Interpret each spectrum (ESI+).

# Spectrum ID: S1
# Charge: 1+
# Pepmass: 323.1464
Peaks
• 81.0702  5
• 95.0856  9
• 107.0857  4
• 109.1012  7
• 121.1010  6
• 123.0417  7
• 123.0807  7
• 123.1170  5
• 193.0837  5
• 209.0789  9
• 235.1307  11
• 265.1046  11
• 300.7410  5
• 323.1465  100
Ion formula probably C15H24NaO6+. Estimated probability 0.82. Elutes at 13.4 min.
Fragment ions: 81.0702 C6H9+; 95.0856 C7H11+; 107.0857 C8H11+; 109.1012 C8H13+; 121.1010 C9H13+; 123.0417 C5H8NaO2+; 123.0807 C8H11O+; 123.1170 C9H15+; 193.0837 C9H14NaO3+; 209.0789 C9H14NaO4+; 235.1307 C12H20NaO3+; 265.1046 C12H18NaO5+; 323.1465 C15H24NaO6+ (precursor)

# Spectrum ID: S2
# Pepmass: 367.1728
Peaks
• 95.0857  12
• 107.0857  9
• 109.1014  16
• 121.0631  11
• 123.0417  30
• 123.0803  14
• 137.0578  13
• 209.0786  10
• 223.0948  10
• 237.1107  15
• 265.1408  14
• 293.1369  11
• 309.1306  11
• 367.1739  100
Ion C17H28NaO7+, likely [M+Na]+ of C17H28O7; structure open. Estimated probability 0.75. Elutes at 13.4 min.
Fragment ions: 95.0857 C7H11+; 107.0857 C8H11+; 109.1014 C8H13+; 121.0631 C6H10NaO+; 123.0417 C5H8NaO2+; 123.0803 C8H11O+; 137.0578 C6H10NaO2+; 209.0786 C9H14NaO4+; 223.0948 C10H16NaO4+; 237.1107 C11H18NaO4+; 265.1408 C13H22NaO4+; 293.1369 C14H22NaO5+; 309.1306 C14H22NaO6+; 367.1739 C17H28NaO7+ (precursor)

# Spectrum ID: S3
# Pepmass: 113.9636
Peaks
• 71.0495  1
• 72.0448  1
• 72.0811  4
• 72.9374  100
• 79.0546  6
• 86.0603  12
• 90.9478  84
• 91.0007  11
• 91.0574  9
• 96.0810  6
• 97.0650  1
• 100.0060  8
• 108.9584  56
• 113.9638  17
Probably not a sample metabolite as such: iron adduct ion, FeC2H4NO+. Estimated probability 0.97. Elutes at 13.4 min.

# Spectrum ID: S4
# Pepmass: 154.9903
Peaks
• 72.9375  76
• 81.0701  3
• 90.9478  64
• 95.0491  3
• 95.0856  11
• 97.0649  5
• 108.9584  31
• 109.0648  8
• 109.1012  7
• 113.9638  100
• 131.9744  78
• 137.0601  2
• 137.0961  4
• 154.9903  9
Reads as inorganic or metal-containing ion. Estimated probability 0.80. Elutes at 13.4 min.

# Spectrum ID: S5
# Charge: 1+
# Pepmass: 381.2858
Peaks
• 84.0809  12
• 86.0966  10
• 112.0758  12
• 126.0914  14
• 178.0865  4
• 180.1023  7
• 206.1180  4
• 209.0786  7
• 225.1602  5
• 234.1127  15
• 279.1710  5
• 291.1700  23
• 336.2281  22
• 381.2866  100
Precursor loses C2H7N to 336.2281. Small ions: 86.0966 C5H12N+, 84.0809 C5H10N+. No formula scored well. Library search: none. Elutes at 13.5 min.

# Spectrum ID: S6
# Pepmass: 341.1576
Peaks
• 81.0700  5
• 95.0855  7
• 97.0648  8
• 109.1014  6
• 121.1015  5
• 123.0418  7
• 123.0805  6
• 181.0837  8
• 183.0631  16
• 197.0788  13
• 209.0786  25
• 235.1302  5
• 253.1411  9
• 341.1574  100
Ion formula probably C15H26NaO7+. Estimated probability 0.60. Elutes at 13.5 min.
Fragment ions: 81.0700 C6H9+; 95.0855 C7H11+; 97.0648 C6H9O+; 109.1014 C8H13+; 121.1015 C9H13+; 123.0418 C5H8NaO2+; 123.0805 C8H11O+; 181.0837 C8H14NaO3+; 183.0631 C7H12NaO4+; 197.0788 C8H14NaO4+; 209.0786 C9H14NaO4+; 235.1302 C12H20NaO3+; 253.1411 C12H22NaO4+; 341.1574 C15H26NaO7+ (precursor)

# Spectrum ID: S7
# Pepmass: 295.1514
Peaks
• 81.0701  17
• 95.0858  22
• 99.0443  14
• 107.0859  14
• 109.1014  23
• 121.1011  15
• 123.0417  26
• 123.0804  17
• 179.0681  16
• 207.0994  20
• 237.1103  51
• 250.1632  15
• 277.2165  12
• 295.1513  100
Ion C14H24NaO5+, likely [M+Na]+ of C14H24O5; structure open. Estimated probability 0.72. Elutes at 13.5 min.
Fragment ions: 81.0701 C6H9+; 95.0858 C7H11+; 99.0443 C5H7O2+; 107.0859 C8H11+; 109.1014 C8H13+; 121.1011 C9H13+; 123.0417 C5H8NaO2+; 123.0804 C8H11O+; 179.0681 C8H12NaO3+; 207.0994 C10H16NaO3+; 237.1103 C11H18NaO4+; 295.1513 C14H24NaO5+ (precursor)

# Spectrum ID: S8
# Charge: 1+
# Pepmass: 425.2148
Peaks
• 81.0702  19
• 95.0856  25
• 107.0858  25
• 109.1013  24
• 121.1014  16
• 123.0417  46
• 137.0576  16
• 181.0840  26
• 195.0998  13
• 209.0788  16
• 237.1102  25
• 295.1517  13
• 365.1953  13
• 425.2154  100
Ion C20H34NaO8+, likely [M+Na]+ of C20H34O8; structure open. Estimated probability 0.84. Elutes at 13.5 min.
Fragment ions: 81.0702 C6H9+; 95.0856 C7H11+; 107.0858 C8H11+; 109.1013 C8H13+; 121.1014 C9H13+; 123.0417 C5H8NaO2+; 137.0576 C6H10NaO2+; 181.0840 C8H14NaO3+; 195.0998 C9H16NaO3+; 209.0788 C9H14NaO4+; 237.1102 C11H18NaO4+; 295.1517 C14H24NaO5+; 425.2154 C20H34NaO8+ (precursor)

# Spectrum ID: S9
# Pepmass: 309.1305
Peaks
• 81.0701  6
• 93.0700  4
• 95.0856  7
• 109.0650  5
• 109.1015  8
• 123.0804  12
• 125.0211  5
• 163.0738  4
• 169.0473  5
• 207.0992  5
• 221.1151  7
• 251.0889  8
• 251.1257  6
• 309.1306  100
Ion formula probably C11H21N2O8+. The call may need more than this one scan. Estimated probability 0.75. Elutes at 13.5 min.
Fragment ions: 81.0701 C6H9+; 93.0700 C7H9+; 95.0856 C7H11+; 109.0650 C7H9O+; 109.1015 C8H13+; 123.0804 C8H11O+; 251.0889 C8H15N2O7+; 309.1306 C11H21N2O8+ (precursor)
Candidates for C11H20N2O8 [M+H]+, with the chance of each: NC(=O)CCC(NCC(=O)C(O)C(O)C(O)CO)C(=O)O: 34%; other: 66%

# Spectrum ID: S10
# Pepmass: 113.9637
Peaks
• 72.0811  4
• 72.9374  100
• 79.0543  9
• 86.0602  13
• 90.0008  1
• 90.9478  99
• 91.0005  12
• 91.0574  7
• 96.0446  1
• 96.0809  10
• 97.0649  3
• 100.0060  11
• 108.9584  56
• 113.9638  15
Probably not a sample metabolite as such: iron adduct ion, FeC2H4NO+. Estimated probability 0.97. Elutes at 13.6 min.

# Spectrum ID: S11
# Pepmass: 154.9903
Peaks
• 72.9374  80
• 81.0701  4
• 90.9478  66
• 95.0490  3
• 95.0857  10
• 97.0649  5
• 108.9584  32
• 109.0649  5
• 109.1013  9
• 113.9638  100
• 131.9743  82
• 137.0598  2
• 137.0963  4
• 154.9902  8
Reads as inorganic or metal-containing ion. Estimated probability 0.80. Elutes at 13.6 min.

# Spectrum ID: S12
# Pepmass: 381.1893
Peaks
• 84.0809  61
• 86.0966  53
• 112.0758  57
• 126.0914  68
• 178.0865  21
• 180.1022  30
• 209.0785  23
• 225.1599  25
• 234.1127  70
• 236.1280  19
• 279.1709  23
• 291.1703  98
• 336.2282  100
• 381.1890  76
Small ions: 86.0966 C5H12N+, 84.0809 C5H10N+. No formula scored well. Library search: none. Elutes at 13.6 min.

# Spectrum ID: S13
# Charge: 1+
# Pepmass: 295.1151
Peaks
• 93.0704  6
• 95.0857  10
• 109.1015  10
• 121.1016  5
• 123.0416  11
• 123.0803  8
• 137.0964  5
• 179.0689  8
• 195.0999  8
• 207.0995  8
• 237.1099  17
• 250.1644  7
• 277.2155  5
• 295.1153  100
Ion formula probably C13H20NaO6+. A better scan would help confirm this. Estimated probability 0.79. Elutes at 13.6 min.
Fragment ions: 93.0704 C7H9+; 95.0857 C7H11+; 109.1015 C8H13+; 121.1016 C9H13+; 123.0416 C5H8NaO2+; 123.0803 C8H11O+; 137.0964 C9H13O+; 179.0689 C8H12NaO3+; 195.0999 C9H16NaO3+; 207.0995 C10H16NaO3+; 237.1099 C11H18NaO4+; 295.1153 C13H20NaO6+ (precursor)

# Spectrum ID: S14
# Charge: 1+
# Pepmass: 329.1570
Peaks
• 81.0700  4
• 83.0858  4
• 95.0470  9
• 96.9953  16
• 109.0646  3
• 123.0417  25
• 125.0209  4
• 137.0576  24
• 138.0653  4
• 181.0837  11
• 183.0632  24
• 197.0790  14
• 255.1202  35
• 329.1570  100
Ion C14H26NaO7+, likely [M+Na]+ of C14H26O7; structure open. Estimated probability 0.81. Elutes at 13.6 min.
Fragment ions: 81.0700 C6H9+; 83.0858 C6H11+; 95.0470 C4H8NaO+; 109.0646 C7H9O+; 123.0417 C5H8NaO2+; 125.0209 C4H6NaO3+; 137.0576 C6H10NaO2+; 181.0837 C8H14NaO3+; 183.0632 C7H12NaO4+; 197.0790 C8H14NaO4+; 255.1202 C11H20NaO5+; 329.1570 C14H26NaO7+ (precursor)

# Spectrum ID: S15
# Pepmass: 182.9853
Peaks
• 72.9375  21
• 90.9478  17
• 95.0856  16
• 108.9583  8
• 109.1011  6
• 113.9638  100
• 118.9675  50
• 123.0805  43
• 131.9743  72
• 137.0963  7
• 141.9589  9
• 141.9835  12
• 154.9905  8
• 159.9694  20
Reads as inorganic or metal-containing ion. Estimated probability 0.80. Elutes at 13.6 min.

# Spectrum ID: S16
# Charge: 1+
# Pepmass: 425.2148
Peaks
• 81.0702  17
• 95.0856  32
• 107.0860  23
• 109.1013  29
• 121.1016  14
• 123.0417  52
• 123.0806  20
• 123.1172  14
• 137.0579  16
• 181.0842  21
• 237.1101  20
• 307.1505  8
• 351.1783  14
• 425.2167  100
Ion C20H34NaO8+, likely [M+Na]+ of C20H34O8; structure open. Estimated probability 0.84. Elutes at 13.7 min.
Fragment ions: 81.0702 C6H9+; 95.0856 C7H11+; 107.0860 C8H11+; 109.1013 C8H13+; 121.1016 C9H13+; 123.0417 C5H8NaO2+; 123.0806 C8H11O+; 123.1172 C9H15+; 137.0579 C6H10NaO2+; 181.0842 C8H14NaO3+; 237.1101 C11H18NaO4+; 307.1505 C15H24NaO5+; 351.1783 C17H28NaO6+; 425.2167 C20H34NaO8+ (precursor)

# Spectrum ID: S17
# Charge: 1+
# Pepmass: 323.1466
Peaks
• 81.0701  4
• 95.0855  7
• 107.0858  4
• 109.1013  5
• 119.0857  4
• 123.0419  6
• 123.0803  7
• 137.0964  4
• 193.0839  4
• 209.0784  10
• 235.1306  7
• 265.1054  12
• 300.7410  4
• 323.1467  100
Ion C15H24NaO6+, likely [M+Na]+ of C15H24O6; structure open. Estimated probability 0.79. Elutes at 13.7 min.
Fragment ions: 81.0701 C6H9+; 95.0855 C7H11+; 107.0858 C8H11+; 109.1013 C8H13+; 119.0857 C9H11+; 123.0419 C5H8NaO2+; 123.0803 C8H11O+; 137.0964 C9H13O+; 193.0839 C9H14NaO3+; 209.0784 C9H14NaO4+; 235.1306 C12H20NaO3+; 265.1054 C12H18NaO5+; 323.1467 C15H24NaO6+ (precursor)

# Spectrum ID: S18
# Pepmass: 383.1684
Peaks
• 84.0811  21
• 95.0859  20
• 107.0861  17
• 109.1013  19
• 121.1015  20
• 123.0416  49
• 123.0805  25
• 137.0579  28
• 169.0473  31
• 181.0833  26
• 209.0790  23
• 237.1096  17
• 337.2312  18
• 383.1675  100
Precursor loses C6H10O4 to 237.1096. Small ions: 121.1015 C9H13+, 109.1013 C8H13+, 107.0861 C8H11+, 95.0859 C7H11+, 84.0811 C5H10N+. No formula scored well. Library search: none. Elutes at 13.7 min.

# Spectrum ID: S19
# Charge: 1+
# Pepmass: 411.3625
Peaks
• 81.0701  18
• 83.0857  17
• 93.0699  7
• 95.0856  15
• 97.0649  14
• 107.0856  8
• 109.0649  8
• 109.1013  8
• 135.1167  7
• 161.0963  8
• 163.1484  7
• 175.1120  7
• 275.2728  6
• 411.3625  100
Ion C29H47O+, likely [M+H]+ of C29H46O; structure open. Estimated probability 0.80. Elutes at 13.7 min.
Fragment ions: 81.0701 C6H9+; 83.0857 C6H11+; 93.0699 C7H9+; 95.0856 C7H11+; 97.0649 C6H9O+; 107.0856 C8H11+; 109.0649 C7H9O+; 109.1013 C8H13+; 135.1167 C10H15+; 161.0963 C11H13O+; 163.1484 C12H19+; 175.1120 C12H15O+; 275.2728 C20H35+; 411.3625 C29H47O+ (precursor)
Candidates for C29H46O [M+H]+, with the chance of each: Stigmasta-4,6-dien-3-one, CCC(CCC(C)C1CCC2C3C=CC4=CC(=O)CCC4(C)C3CCC12C)C(C)C: 40%; Stigmasta-3,5-dien-7-one, CCC(CCC(C)C1CCC2C3C(=O)C=C4C=CCCC4(C)C3CCC12C)C(C)C: 6%; CCC(CCC(C)C1CCC2C3CC(=O)C4=CC=CCC4(C)C3CCC12C)C(C)C: 4%; other: 50%

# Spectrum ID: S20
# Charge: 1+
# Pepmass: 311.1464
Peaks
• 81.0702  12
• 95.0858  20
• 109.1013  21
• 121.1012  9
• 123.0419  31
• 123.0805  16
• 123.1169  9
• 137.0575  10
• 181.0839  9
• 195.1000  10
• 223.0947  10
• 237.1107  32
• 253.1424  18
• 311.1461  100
Ion C14H24NaO6+, likely [M+Na]+ of C14H24O6; structure open. A better scan would help confirm this. Estimated probability 0.72. Elutes at 13.7 min.
Fragment ions: 81.0702 C6H9+; 95.0858 C7H11+; 109.1013 C8H13+; 121.1012 C9H13+; 123.0419 C5H8NaO2+; 123.0805 C8H11O+; 123.1169 C9H15+; 137.0575 C6H10NaO2+; 181.0839 C8H14NaO3+; 195.1000 C9H16NaO3+; 223.0947 C10H16NaO4+; 237.1107 C11H18NaO4+; 253.1424 C12H22NaO4+; 311.1461 C14H24NaO6+ (precursor)

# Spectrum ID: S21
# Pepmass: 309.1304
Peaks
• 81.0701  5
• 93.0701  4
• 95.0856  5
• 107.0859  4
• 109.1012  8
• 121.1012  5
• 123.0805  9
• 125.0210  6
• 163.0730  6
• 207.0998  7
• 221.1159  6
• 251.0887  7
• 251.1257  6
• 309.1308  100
Precursor loses C6H10O4 to 163.0730. Small ions: 121.1012 C9H13+, 109.1012 C8H13+, 107.0859 C8H11+, 95.0856 C7H11+, 93.0701 C7H9+, 81.0701 C6H9+. Tentative formulas, best first: C14H22NaO6+ 0.08. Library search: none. Elutes at 13.7 min.

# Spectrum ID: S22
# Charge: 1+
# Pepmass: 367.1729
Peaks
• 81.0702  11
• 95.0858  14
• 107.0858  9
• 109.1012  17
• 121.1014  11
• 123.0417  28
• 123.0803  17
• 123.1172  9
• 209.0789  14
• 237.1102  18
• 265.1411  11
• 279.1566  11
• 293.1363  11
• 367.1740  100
Ion C17H28NaO7+, likely [M+Na]+ of C17H28O7; structure open. Estimated probability 0.75. Elutes at 13.7 min.
Fragment ions: 81.0702 C6H9+; 95.0858 C7H11+; 107.0858 C8H11+; 109.1012 C8H13+; 121.1014 C9H13+; 123.0417 C5H8NaO2+; 123.0803 C8H11O+; 123.1172 C9H15+; 209.0789 C9H14NaO4+; 237.1102 C11H18NaO4+; 265.1411 C13H22NaO4+; 279.1566 C14H24NaO4+; 293.1363 C14H22NaO5+; 367.1740 C17H28NaO7+ (precursor)

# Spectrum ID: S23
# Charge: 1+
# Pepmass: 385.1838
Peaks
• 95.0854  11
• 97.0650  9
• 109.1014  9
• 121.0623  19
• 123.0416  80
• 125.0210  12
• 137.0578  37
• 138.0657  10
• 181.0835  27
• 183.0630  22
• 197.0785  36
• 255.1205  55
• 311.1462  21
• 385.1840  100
Ion formula probably C17H30NaO8+. Estimated probability 0.60. Elutes at 13.7 min.
Fragment ions: 95.0854 C7H11+; 97.0650 C6H9O+; 109.1014 C8H13+; 121.0623 C6H10NaO+; 123.0416 C5H8NaO2+; 125.0210 C4H6NaO3+; 137.0578 C6H10NaO2+; 181.0835 C8H14NaO3+; 183.0630 C7H12NaO4+; 197.0785 C8H14NaO4+; 255.1205 C11H20NaO5+; 311.1462 C14H24NaO6+; 385.1840 C17H30NaO8+ (precursor)

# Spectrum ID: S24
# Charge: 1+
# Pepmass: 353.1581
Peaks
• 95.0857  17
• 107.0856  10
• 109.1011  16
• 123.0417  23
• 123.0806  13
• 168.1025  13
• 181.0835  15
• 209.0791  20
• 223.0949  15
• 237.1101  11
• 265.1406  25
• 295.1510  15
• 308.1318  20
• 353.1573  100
Small ions: 123.0806 C8H11O+, 109.1011 C8H13+, 107.0856 C8H11+, 95.0857 C7H11+. No formula scored well. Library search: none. Elutes at 13.7 min.

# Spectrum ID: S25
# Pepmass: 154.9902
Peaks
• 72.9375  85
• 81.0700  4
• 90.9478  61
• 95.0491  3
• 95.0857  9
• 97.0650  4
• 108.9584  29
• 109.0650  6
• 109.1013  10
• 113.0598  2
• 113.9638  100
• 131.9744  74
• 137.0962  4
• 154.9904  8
Reads as inorganic or metal-containing ion. Estimated probability 0.80. Elutes at 13.8 min.

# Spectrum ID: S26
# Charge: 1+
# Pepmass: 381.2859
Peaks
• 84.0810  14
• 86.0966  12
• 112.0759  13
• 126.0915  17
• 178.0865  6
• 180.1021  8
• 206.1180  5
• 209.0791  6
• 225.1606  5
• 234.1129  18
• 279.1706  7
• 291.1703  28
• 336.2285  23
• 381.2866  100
Ion formula probably C20H37N4O3+. A better scan would help confirm this. Estimated probability 0.71. Elutes at 13.8 min.
Fragment ions: 84.0810 C5H10N+; 86.0966 C5H12N+; 112.0759 C6H10NO+; 126.0915 C7H12NO+; 178.0865 C10H12NO2+; 180.1021 C10H14NO2+; 206.1180 C12H16NO2+; 209.0791 C9H11N3O3+•; 225.1606 C12H21N2O2+; 279.1706 C15H23N2O3+; 336.2285 C18H30N3O3+; 381.2866 C20H37N4O3+ (precursor)
Candidates for C20H36N4O3 [M+H]+, with the chance of each: CCCCN1C(=O)C(CC(=O)NCCCN(C)C)CC(C(=O)N(C)C)=C1C: 25%; other: 75%

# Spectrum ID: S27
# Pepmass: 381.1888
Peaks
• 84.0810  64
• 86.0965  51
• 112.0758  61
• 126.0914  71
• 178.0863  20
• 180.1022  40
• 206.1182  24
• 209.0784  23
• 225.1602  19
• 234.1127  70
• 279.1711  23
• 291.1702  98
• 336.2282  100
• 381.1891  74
Small ions: 86.0965 C5H12N+, 84.0810 C5H10N+. No formula scored well. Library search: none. Elutes at 13.8 min.

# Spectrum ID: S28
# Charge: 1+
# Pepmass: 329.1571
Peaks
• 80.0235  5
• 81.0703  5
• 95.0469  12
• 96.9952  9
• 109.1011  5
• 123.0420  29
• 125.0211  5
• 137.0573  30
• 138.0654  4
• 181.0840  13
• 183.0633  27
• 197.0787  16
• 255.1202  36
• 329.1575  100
Ion C14H26NaO7+, likely [M+Na]+ of C14H26O7; structure open. Estimated probability 0.81. Elutes at 13.8 min.
Fragment ions: 81.0703 C6H9+; 95.0469 C4H8NaO+; 109.1011 C8H13+; 123.0420 C5H8NaO2+; 125.0211 C4H6NaO3+; 137.0573 C6H10NaO2+; 181.0840 C8H14NaO3+; 183.0633 C7H12NaO4+; 197.0787 C8H14NaO4+; 255.1202 C11H20NaO5+; 329.1575 C14H26NaO7+ (precursor)

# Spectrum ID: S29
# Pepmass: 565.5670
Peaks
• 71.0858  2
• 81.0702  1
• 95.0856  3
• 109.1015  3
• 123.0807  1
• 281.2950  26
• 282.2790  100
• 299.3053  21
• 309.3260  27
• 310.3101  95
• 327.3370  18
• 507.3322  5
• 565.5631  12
Likely N-[2-(hexadecanoylamino)ethyl]octadecanamide, CCCCCCCCCCCCCCCCCC(=O)NCCNC(=O)CCCCCCCCCCCCCCC or a close isomer (C36H72N2O2, [M+H]+). Estimated probability 0.73. Elutes at 13.8 min.
Fragment ions: 281.2950 C18H37N2+; 282.2790 C18H36NO+; 299.3053 C18H39N2O+; 309.3260 C20H41N2+; 310.3101 C20H40NO+; 327.3370 C20H43N2O+; 565.5631 C36H73N2O2+ (precursor)
Candidates for C36H72N2O2 [M+H]+, with the chance of each: N-[2-(hexadecanoylamino)ethyl]octadecanamide, CCCCCCCCCCCCCCCCCC(=O)NCCNC(=O)CCCCCCCCCCCCCCC: 73%; other: 27%

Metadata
Acquired on: Q Exactive
Method: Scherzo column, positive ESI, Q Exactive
Run type: blank
Project: Tomato Endophyte Positive Mode
Repository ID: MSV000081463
